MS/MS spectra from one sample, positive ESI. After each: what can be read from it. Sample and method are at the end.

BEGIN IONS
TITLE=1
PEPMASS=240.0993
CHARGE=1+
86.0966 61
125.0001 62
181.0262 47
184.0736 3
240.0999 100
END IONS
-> Tentatively C[N+](C)(C)CCOP(=O)(O)OCCC=O or a related isomer (C8H19NO5P, [M]+). Likely class: Organic phosphoric acids and derivatives. Confidence 0.50. Retention 5.9 min.
Structure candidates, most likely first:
Glycero-3-phosphocholine, C[N+](C)(C)CCOP(=O)([O-])OCC(O)CO as [M+H-H2O]+, p=30%
C[N+](C)(C)CCOP(=O)(O)OCCC=O as [M]+, p=21%
C[N+](C)(C)CCOP(=O)([O-])OCC1CO1 as [M+H]+, p=6%
2-oxopropyl 2-(trimethylazaniumyl)ethyl phosphate, CC(=O)COP(=O)([O-])OCC[N+](C)(C)C as [M]+, p=6%
other, p=37%
Assigned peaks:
m/z 240.0999 precursor
m/z 184.0736 C5H15NO4P+ (C3H4O lost)
m/z 181.0262 C5H10O5P+ (C3H9N lost)
m/z 125.0001 C2H6O4P+ (C6H13NO lost)
m/z 86.0966 C5H12N+ (C3H7O5P lost)

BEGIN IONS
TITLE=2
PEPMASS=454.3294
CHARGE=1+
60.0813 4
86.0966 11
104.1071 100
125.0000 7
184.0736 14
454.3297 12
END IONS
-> Likely the lipid LPC O-14:0 (C22H48NO6P, [M+H]+). Confidence 0.81. Retention 5.7 min.
Assigned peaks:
m/z 454.3297 precursor
m/z 184.0736 C5H15NO4P+
m/z 125.0000 C2H6O4P+
m/z 104.1071 C5H14NO+
m/z 86.0966 C5H12N+

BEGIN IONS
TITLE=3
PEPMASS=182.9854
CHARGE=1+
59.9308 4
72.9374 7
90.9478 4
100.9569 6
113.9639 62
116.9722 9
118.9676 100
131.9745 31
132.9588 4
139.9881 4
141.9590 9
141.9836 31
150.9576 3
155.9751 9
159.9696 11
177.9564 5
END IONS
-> Reads as inorganic or metal-containing ion. Confidence 0.80. Retention 5.8 min.

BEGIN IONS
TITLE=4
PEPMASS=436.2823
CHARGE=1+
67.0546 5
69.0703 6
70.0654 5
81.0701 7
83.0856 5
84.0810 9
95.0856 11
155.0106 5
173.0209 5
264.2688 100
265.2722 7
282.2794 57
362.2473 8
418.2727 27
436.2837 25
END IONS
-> Tentatively the lipid LPE O-16:2 (C21H42NO6P, [M+H]+). Confidence 0.70. Retention 5.9 min.
Assigned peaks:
m/z 436.2837 precursor
m/z 418.2727 C21H41NO5P+ (H2O lost)
m/z 362.2473 C18H37NO4P+ (C3H6O2 lost)
m/z 282.2794 C18H36NO+ (C3H7O5P lost)
m/z 264.2688 C18H34N+ (C3H9O6P lost)
m/z 173.0209 C3H10O6P+
m/z 155.0106 C3H8O5P+
m/z 95.0856 C7H11+
m/z 84.0810 C5H10N+
m/z 83.0856 C6H11+
m/z 81.0701 C6H9+
m/z 70.0654 C4H8N+
m/z 69.0703 C5H9+
m/z 67.0546 C5H7+

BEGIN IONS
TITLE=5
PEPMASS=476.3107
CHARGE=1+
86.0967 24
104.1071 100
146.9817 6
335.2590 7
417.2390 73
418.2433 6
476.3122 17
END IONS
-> Likely the lipid LPC O-14:0 (C22H48NO6P, [M+Na]+). Confidence 0.83. Retention 5.7 min.
Assigned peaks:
m/z 476.3122 precursor
m/z 417.2390 C19H39NaO6P+ (C3H9N lost)
m/z 335.2590 C21H35O3+ (CH13NNaO3P lost)
m/z 146.9817 C2H5NaO4P+
m/z 104.1071 C5H14NO+
m/z 86.0967 C5H12N+

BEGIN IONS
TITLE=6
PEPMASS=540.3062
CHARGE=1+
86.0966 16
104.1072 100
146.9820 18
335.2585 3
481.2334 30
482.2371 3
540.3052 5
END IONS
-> Likely formula C26H48NO7P ([M+Na]+, ion C26H48NNaO7P+). Likely class: Glycerophospholipids. Confidence 0.99. Retention 5.7 min.
Assigned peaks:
m/z 540.3052 precursor
m/z 481.2334 C23H39NaO7P+ (C3H9N lost)
m/z 146.9820 C2H5NaO4P+
m/z 104.1072 C5H14NO+
m/z 86.0966 C5H12N+

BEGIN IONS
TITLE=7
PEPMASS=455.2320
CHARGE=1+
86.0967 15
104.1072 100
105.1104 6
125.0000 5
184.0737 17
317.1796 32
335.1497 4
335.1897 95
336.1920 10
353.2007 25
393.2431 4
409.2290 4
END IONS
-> Small ions: 104.1072 C5H14NO+, 86.0967 C5H12N+. Retention 5.8 min.

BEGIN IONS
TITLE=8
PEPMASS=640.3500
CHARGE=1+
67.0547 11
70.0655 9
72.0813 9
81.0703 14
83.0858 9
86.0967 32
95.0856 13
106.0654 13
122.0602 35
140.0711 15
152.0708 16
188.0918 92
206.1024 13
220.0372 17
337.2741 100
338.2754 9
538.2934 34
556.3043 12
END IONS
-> Likely formula C29H54NO12P ([M+H]+, ion C29H55NO12P+). Confidence 0.80. Retention 5.8 min.
Structure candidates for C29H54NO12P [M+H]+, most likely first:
CCCCCC=CCC=CCCCCCCCC(=O)OCC(O)COP(=O)(O)OCCNCC1(O)OCC(O)C(O)C1O, p=27%
CCCCCC=CCC=CCCCCCCCC(=O)OC(CO)COP(=O)(O)OCCNCC1(O)OCC(O)C(O)C1O, p=23%
Hexosyl LPE 18:2, CCCCCC=CCC=CCCCCCCCC(=O)OC(CO)COP(=O)(O)OCCNC1OC(CO)C(O)C(O)C1O, p=7%
other, p=43%
Assigned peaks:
m/z 556.3043 C28H47NO8P+ (CH8O4 lost)
m/z 538.2934 C28H45NO7P+ (CH10O5 lost)
m/z 337.2741 C21H37O3+
m/z 220.0372 C7H11NO5P+
m/z 206.1024 C8H16NO5+
m/z 188.0918 C8H14NO4+
m/z 152.0708 C8H10NO2+
m/z 140.0711 C7H10NO2+
m/z 122.0602 C7H8NO+
m/z 106.0654 C7H8N+
m/z 95.0856 C7H11+
m/z 86.0967 C5H12N+
m/z 83.0858 C6H11+
m/z 81.0703 C6H9+
m/z 72.0813 C4H10N+
m/z 70.0655 C4H8N+
m/z 67.0547 C5H7+

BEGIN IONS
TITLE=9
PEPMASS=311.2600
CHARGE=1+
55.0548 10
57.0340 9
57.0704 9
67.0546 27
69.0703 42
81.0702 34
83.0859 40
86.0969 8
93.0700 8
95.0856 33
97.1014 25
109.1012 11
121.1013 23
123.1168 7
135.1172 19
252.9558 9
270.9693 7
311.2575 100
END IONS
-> Small ions: 135.1172 C10H15+, 123.1168 C9H15+, 121.1013 C9H13+, 109.1012 C8H13+, 97.1014 C7H13+, 95.0856 C7H11+, 93.0700 C7H9+, 86.0969 C5H12N+, 83.0859 C6H11+, 81.0702 C6H9+, 69.0703 C5H9+, 67.0546 C5H7+, 57.0704 C4H9+, 57.0340 C3H5O+, 55.0548 C4H7+. Retention 5.7 min.

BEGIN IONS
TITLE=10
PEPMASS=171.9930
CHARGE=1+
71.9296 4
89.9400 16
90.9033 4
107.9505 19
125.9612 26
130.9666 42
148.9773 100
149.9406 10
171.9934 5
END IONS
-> Reads as inorganic or metal-containing ion. Confidence 0.80. Retention 5.9 min.

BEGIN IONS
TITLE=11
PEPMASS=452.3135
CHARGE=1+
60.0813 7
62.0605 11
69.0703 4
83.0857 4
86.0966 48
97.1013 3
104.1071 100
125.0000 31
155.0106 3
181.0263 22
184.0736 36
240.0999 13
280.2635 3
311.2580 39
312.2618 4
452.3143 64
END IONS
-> Likely formula C22H46NO6P ([M+H]+, ion C22H47NO6P+). Likely class: Glycerophospholipids. Confidence 0.97. Retention 5.8 min.
Assigned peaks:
m/z 452.3143 precursor
m/z 311.2580 C19H35O3+ (C3H12NO3P lost)
m/z 240.0999 C8H19NO5P+
m/z 184.0736 C5H15NO4P+
m/z 181.0263 C5H10O5P+
m/z 125.0000 C2H6O4P+
m/z 104.1071 C5H14NO+
m/z 86.0966 C5H12N+
m/z 69.0703 C5H9+
m/z 62.0605 C2H8NO+
m/z 60.0813 C3H10N+

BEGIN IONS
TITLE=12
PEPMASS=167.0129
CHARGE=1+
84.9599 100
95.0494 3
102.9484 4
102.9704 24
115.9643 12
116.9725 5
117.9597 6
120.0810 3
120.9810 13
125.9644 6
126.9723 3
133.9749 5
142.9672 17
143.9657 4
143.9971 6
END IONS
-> Reads as inorganic or metal-containing ion. Confidence 0.80. Retention 5.7 min.

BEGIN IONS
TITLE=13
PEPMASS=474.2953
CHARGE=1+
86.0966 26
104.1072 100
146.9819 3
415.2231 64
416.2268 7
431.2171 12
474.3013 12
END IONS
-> Tentatively the lipid LPC O-14:1 (C22H46NO6P, [M+Na]+). Confidence 0.65. Retention 5.8 min.
Assigned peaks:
m/z 474.3013 precursor
m/z 415.2231 C19H37NaO6P+ (C3H9N lost)
m/z 104.1072 C5H14NO+
m/z 86.0966 C5H12N+

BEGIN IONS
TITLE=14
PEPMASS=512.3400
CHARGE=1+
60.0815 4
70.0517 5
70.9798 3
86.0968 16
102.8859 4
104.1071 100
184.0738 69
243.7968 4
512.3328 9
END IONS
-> Small ions: 104.1071 C5H14NO+, 86.0968 C5H12N+. Retention 5.7 min.

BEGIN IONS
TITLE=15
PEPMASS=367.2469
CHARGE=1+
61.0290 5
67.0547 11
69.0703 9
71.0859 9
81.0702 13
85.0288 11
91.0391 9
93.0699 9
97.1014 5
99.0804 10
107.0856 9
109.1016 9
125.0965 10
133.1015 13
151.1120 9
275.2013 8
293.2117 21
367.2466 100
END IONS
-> Tentative composition C21H35O5+. Confidence 0.78. Retention 5.8 min.
Assigned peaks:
m/z 367.2466 precursor
m/z 293.2117 C18H29O3+ (C3H6O2 lost)
m/z 275.2013 C18H27O2+ (C3H8O3 lost)
m/z 151.1120 C10H15O+
m/z 133.1015 C10H13+
m/z 125.0965 C8H13O+
m/z 109.1016 C8H13+
m/z 107.0856 C8H11+
m/z 99.0804 C6H11O+
m/z 97.1014 C7H13+
m/z 93.0699 C7H9+
m/z 91.0391 C3H7O3+
m/z 85.0288 C4H5O2+
m/z 81.0702 C6H9+
m/z 71.0859 C5H11+
m/z 69.0703 C5H9+
m/z 67.0547 C5H7+
m/z 61.0290 C2H5O2+

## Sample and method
Sample origin: Mus musculus
MS platform: Q Exactive
Preparation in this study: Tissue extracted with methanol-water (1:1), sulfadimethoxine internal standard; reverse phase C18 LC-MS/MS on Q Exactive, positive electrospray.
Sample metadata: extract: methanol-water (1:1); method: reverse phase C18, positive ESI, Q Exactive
Data set: ABX 3D Mouse Plates 1-16
Keywords: 3DMouse
Accession: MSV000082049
